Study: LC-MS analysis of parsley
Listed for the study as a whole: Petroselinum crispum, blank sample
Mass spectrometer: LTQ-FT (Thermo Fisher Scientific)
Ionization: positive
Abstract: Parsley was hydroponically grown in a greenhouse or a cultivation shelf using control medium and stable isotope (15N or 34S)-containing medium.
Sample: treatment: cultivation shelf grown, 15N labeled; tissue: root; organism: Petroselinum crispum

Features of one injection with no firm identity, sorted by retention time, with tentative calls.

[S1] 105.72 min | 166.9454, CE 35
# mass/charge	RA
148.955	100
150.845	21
Reads as inorganic or metal-containing ion. A better scan would help confirm this. Estimated probability 0.78.

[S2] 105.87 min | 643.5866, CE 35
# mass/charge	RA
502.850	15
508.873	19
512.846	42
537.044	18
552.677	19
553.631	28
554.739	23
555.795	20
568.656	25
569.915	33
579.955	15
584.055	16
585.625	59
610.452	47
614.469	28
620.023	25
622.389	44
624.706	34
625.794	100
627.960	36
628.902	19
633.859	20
Reads as inorganic or metal-containing ion. Estimated probability 0.65.

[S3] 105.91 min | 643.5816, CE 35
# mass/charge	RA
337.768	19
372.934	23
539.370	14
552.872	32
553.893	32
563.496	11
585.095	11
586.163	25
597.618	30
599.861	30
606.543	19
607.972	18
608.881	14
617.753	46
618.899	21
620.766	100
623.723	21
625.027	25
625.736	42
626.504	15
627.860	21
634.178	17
Reads as inorganic or metal-containing ion. Estimated probability 0.65.

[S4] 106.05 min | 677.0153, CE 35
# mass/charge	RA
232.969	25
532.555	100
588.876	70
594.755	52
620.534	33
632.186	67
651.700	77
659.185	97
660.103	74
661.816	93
Reads as inorganic or metal-containing ion. Estimated probability 0.65.
